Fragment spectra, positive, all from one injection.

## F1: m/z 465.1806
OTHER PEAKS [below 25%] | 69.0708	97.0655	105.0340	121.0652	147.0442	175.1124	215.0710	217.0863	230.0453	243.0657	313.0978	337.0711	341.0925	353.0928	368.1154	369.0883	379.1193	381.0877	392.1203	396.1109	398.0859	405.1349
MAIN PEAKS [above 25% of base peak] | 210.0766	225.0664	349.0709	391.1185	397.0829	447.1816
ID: Reads as metal adduct ion. RT 42.1 min.

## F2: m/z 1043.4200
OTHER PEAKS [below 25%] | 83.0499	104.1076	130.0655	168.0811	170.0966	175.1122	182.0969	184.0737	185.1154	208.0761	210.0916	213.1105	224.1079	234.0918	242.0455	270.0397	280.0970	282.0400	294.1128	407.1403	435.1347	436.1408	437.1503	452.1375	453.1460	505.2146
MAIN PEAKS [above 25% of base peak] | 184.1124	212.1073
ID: Fragments with one fitting formula: 170.0966 C12H12N+, 104.1076 C5H14NO+. RT 42.1 min.

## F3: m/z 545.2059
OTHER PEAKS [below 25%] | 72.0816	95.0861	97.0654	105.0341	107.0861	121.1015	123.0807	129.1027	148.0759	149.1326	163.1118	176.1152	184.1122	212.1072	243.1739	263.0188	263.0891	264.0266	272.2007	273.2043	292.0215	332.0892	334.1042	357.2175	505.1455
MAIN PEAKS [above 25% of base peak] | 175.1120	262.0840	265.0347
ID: Fragments with one fitting formula: 123.0807 C8H11O+, 121.1015 C9H13+, 97.0654 C6H9O+. RT 42.2 min.

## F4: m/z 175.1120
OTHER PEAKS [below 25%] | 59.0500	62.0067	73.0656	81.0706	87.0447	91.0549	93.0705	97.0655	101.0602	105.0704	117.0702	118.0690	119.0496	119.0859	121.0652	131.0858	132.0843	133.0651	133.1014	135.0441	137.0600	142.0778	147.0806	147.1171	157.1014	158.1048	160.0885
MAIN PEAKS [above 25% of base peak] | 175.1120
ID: Fragments with one fitting formula: 157.1014 C12H13+, 147.1171 C11H15+, 133.1014 C10H13+, 131.0858 C10H11+, 121.0652 C8H9O+, 119.0859 C9H11+, 117.0702 C9H9+, 105.0704 C8H9+, 91.0549 C7H7+. RT 42.2 min.

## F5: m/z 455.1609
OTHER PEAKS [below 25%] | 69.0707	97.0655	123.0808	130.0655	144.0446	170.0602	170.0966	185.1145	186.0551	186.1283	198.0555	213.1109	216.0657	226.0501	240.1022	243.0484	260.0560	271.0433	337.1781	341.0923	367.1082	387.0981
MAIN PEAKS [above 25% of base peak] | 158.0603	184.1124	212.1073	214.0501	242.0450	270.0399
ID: Fragments with one fitting formula: 170.0966 C12H12N+, 130.0655 C9H8N+. RT 42.2 min.

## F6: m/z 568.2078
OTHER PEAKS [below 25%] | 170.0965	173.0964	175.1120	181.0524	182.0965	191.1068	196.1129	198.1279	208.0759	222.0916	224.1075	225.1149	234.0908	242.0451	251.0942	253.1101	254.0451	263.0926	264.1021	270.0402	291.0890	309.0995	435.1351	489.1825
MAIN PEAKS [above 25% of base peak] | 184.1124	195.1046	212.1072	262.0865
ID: Fragments with one fitting formula: 170.0965 C12H12N+. RT 42.3 min.

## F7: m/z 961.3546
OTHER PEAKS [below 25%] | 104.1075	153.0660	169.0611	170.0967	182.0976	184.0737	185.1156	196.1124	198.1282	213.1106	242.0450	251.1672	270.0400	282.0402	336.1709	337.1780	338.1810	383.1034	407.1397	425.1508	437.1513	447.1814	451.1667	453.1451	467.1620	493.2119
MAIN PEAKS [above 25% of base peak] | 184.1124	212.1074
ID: Fragments with one fitting formula: 170.0967 C12H12N+, 169.0611 C7H9N2O3+, 153.0660 C7H9N2O2+, 104.1075 C5H14NO+. RT 42.4 min.

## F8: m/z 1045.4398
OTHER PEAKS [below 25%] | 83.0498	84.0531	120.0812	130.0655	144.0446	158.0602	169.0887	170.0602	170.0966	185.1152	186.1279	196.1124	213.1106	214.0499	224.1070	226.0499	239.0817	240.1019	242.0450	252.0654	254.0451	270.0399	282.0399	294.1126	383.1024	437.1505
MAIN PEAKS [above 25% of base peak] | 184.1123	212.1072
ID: Fragments with one fitting formula: 170.0966 C12H12N+, 120.0812 C8H10N+. RT 42.4 min.

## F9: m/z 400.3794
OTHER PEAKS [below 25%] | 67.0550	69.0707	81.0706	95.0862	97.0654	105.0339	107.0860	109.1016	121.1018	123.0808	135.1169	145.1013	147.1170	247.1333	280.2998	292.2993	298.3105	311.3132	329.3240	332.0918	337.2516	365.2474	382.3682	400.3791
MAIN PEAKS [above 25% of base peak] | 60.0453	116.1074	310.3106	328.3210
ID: Fragments with one fitting formula: 147.1170 C11H15+, 145.1013 C11H13+, 135.1169 C10H15+, 123.0808 C8H11O+, 121.1018 C9H13+, 116.1074 C6H14NO+, 109.1016 C8H13+, 107.0860 C8H11+, 97.0654 C6H9O+, 95.0862 C7H11+. RT 42.4 min.

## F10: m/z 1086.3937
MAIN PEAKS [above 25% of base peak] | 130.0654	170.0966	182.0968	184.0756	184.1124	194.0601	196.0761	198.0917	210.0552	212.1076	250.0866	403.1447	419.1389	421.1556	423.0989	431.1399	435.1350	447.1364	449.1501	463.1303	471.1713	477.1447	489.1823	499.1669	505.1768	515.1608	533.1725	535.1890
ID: Fragments with one fitting formula: 170.0966 C12H12N+, 130.0654 C9H8N+. RT 42.5 min.

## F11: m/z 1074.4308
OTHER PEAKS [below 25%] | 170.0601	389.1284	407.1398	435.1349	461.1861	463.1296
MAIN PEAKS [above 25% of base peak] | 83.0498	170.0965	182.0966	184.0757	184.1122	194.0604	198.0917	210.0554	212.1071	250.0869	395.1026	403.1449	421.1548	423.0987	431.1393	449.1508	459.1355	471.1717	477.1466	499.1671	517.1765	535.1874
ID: Fragments with one fitting formula: 170.0965 C12H12N+, 83.0498 C5H7O+. RT 42.5 min.

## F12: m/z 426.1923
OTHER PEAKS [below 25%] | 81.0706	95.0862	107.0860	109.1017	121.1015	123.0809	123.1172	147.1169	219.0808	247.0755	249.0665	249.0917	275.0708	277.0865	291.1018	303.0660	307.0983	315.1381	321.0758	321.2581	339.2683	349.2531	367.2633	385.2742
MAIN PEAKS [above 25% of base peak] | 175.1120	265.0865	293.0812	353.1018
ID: Fragments with one fitting formula: 147.1169 C11H15+, 123.1172 C9H15+, 123.0809 C8H11O+, 121.1015 C9H13+, 109.1017 C8H13+, 107.0860 C8H11+. RT 42.5 min.

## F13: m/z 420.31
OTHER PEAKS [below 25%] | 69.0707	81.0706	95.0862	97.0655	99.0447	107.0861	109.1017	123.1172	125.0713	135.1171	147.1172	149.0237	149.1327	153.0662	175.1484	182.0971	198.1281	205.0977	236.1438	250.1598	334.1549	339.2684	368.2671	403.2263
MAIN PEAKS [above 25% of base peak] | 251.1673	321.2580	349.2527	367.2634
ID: Fragments with one fitting formula: 153.0662 C7H9N2O2+, 149.1327 C11H17+, 147.1172 C11H15+, 135.1171 C10H15+, 125.0713 C6H9N2O+, 123.1172 C9H15+, 109.1017 C8H13+, 107.0861 C8H11+, 99.0447 C5H7O2+, 97.0655 C6H9O+, 95.0862 C7H11+. RT 42.5 min.

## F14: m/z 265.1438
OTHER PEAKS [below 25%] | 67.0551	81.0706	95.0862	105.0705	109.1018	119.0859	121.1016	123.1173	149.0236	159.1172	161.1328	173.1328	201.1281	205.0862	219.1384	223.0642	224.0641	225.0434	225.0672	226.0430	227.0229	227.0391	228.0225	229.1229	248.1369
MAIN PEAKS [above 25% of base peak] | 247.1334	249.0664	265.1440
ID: Fragments with one fitting formula: 161.1328 C12H17+, 109.1018 C8H13+, 95.0862 C7H11+. RT 42.5 min.

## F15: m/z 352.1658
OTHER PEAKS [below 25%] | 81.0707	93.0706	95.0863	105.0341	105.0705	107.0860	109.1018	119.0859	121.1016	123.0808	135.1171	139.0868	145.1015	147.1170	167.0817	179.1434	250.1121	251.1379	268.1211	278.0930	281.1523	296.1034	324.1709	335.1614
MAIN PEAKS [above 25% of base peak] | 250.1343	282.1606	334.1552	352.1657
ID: Fragments with one fitting formula: 167.0817 C8H11N2O2+, 147.1170 C11H15+, 145.1015 C11H13+, 139.0868 C7H11N2O+, 135.1171 C10H15+, 123.0808 C8H11O+, 121.1016 C9H13+, 119.0859 C9H11+, 109.1018 C8H13+, 107.0860 C8H11+, 105.0705 C8H9+. RT 42.6 min.

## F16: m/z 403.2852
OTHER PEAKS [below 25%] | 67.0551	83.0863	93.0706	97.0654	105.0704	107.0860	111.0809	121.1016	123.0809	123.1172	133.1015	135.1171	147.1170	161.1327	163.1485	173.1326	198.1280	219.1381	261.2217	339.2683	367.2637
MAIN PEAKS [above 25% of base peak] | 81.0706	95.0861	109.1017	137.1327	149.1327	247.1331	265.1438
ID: Fragments with one fitting formula: 173.1326 C13H17+, 163.1485 C12H19+, 161.1327 C12H17+, 149.1327 C11H17+, 147.1170 C11H15+, 137.1327 C10H17+, 135.1171 C10H15+, 133.1015 C10H13+, 123.1172 C9H15+, 123.0809 C8H11O+, 121.1016 C9H13+, 111.0809 C7H11O+, 109.1017 C8H13+, 107.0860 C8H11+, 105.0704 C8H9+, 97.0654 C6H9O+, 95.0861 C7H11+. RT 42.6 min.

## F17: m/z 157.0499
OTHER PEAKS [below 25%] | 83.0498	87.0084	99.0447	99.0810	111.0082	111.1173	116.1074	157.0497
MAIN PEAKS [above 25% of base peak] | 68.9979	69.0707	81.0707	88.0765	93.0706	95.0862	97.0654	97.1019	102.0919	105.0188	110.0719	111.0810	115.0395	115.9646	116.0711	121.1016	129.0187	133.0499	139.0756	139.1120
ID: Fragments with one fitting formula: 129.0187 C5H5O4+, 115.0395 C5H7O3+, 111.0082 C5H3O3+, 105.0188 C3H5O4+, 99.0447 C5H7O2+, 97.0654 C6H9O+. RT 42.6 min.

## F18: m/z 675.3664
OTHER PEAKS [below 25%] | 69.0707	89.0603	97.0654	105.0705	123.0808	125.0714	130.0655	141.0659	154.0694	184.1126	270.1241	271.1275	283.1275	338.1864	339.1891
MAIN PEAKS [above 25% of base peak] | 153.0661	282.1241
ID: Fragments with one fitting formula: 153.0661 C7H9N2O2+, 125.0714 C6H9N2O+. RT 42.6 min.

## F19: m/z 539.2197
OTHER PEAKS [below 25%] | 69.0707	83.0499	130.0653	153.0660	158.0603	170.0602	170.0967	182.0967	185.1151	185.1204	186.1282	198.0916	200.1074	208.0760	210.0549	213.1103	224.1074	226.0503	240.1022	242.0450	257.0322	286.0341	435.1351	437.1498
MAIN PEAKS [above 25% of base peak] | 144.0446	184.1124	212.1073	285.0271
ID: Fragments with one fitting formula: 170.0967 C12H12N+, 153.0660 C7H9N2O2+, 130.0653 C9H8N+. RT 42.7 min.

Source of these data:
Source: Aspergillus terreus
Instrument: Q Exactive
Data set: FAC-MS A terreus
Keywords: FAC-MS
